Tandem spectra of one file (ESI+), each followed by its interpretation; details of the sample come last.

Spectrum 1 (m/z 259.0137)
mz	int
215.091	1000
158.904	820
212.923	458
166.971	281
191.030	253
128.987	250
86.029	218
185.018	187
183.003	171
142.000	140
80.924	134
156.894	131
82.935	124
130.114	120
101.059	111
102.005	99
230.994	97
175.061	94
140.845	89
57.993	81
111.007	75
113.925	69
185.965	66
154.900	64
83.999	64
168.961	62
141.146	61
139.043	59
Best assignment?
No formula scored well. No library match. RT 6.0 min.

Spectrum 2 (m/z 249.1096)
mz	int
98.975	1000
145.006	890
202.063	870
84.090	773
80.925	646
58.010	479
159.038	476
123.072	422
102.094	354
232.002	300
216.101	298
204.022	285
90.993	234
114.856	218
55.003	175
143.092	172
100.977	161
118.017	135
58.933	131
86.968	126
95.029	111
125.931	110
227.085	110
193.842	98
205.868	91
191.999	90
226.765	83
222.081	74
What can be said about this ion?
Ion formula probably C12H18NaO4+. This ion alone may not settle the call. Much of the strong signal is not assigned to this ion. RT 6.0 min.

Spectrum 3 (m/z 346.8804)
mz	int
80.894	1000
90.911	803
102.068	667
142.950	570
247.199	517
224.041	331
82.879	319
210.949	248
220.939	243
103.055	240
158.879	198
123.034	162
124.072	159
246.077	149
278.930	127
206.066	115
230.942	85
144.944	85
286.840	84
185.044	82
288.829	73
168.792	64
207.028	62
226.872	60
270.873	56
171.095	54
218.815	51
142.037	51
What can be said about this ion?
Reads as inorganic or metal-containing ion. A better scan would help confirm this. RT 6.0 min.

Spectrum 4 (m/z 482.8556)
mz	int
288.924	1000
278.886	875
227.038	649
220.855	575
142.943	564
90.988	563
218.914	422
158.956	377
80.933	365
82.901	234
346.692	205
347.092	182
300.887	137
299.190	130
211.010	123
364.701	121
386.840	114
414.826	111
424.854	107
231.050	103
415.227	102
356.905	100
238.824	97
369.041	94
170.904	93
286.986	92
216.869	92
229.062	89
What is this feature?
Reads as inorganic or metal-containing ion. RT 6.0 min.

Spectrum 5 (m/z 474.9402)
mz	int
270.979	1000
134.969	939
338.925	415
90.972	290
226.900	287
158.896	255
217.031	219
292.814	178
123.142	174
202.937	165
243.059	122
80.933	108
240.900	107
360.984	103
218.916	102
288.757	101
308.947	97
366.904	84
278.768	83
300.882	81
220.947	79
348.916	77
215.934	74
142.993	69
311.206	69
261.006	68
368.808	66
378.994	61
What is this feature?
Reads as inorganic or metal-containing ion. RT 6.0 min.

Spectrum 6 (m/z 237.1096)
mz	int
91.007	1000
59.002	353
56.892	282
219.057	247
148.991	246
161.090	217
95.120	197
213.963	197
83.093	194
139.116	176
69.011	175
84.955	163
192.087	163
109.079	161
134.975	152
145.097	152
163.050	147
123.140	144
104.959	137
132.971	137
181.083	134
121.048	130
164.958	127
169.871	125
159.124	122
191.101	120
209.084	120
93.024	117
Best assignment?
Neutral losses: CH3NO to 192.087. No formula scored well. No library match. RT 6.0 min.

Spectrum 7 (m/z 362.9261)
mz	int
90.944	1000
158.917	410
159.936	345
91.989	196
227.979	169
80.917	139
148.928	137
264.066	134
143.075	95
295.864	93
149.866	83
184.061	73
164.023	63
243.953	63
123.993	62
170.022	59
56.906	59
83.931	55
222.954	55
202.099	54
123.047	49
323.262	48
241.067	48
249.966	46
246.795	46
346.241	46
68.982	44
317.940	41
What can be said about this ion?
Reads as inorganic or metal-containing ion. RT 6.0 min.

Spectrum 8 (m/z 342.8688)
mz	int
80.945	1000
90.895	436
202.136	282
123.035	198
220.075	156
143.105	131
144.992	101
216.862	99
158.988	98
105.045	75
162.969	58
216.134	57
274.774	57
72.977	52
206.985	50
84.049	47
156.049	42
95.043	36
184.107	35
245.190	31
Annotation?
Reads as salt cluster ion (C3H3O6Cl2Na6+). A better scan would help confirm this. RT 6.0 min.

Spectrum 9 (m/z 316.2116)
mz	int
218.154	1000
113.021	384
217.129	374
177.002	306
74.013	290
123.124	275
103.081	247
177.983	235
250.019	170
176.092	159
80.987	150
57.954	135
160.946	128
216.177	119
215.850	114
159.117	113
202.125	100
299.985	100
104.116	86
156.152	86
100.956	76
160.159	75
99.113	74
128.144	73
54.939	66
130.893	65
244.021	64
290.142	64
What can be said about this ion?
Ion formula probably C16H30NO5+. Much of the strong signal is not assigned to this ion. RT 6.0 min.

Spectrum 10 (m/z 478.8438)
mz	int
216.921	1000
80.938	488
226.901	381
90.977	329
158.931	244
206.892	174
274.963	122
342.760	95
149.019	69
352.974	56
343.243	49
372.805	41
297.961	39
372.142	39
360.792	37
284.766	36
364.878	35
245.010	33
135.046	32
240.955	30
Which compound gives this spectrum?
Reads as inorganic or metal-containing ion. RT 6.0 min.

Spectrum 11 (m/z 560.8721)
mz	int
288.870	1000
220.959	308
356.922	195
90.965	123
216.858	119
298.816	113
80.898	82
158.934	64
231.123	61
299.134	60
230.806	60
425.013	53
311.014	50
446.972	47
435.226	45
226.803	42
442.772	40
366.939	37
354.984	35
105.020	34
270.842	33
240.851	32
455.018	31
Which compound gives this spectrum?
Reads as inorganic or metal-containing ion. RT 6.0 min.

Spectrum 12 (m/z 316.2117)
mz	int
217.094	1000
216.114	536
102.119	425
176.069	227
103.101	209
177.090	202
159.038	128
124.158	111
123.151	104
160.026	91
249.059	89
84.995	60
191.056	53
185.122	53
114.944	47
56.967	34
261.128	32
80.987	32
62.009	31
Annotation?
Ion formula probably C16H30NO5+. RT 6.0 min.
Fragment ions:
  216.114 C14H16O2+•

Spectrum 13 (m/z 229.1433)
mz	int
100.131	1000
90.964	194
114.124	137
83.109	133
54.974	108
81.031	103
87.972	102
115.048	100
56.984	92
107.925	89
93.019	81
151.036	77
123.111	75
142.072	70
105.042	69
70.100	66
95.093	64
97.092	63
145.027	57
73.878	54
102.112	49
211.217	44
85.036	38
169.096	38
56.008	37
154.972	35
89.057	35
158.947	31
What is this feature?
Ion formula probably C12H21O4+. This ion alone may not settle the call. RT 6.0 min.

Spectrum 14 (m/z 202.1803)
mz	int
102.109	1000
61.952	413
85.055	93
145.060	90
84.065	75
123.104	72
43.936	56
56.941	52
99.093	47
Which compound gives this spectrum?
Ion formula probably C11H24NO2+. Much of the strong signal is not assigned to this ion. RT 6.0 min.

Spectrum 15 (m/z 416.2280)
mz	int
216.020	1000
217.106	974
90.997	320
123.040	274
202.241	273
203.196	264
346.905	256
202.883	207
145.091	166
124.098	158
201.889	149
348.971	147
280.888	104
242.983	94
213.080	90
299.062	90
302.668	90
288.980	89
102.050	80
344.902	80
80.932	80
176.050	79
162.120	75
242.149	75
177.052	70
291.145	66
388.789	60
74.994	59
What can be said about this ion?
Ion formula probably C20H34NO8+. A better scan would help confirm this. Much of the strong signal is not assigned to this ion. RT 6.0 min.

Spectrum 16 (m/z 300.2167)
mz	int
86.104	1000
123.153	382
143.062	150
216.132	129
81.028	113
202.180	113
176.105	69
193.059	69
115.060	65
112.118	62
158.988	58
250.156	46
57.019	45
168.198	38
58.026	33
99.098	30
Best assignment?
Ion formula probably C16H30NO4+. A better scan would help confirm this. Much of the strong signal is not assigned to this ion. RT 6.0 min.

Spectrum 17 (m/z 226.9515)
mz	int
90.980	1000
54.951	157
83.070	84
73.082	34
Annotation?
Reads as inorganic or metal-containing ion. RT 6.0 min.

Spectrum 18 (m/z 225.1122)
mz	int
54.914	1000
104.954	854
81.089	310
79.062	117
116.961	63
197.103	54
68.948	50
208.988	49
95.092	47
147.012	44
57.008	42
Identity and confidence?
Composition C12H17O4+; not identified further. A better scan would help confirm this. RT 6.0 min.

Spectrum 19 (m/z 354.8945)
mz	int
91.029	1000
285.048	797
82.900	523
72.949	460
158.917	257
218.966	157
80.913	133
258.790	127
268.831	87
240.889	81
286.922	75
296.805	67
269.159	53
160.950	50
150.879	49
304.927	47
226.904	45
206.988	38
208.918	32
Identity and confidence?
Reads as inorganic or metal-containing ion. RT 6.0 min.

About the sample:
Species: Homo sapiens
Acquired on: Orbitrap Eclipse
Study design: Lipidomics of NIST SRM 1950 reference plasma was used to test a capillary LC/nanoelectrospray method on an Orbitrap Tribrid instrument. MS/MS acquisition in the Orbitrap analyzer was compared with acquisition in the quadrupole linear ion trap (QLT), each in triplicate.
Method: MS/MS in quadrupole linear ion trap
Material: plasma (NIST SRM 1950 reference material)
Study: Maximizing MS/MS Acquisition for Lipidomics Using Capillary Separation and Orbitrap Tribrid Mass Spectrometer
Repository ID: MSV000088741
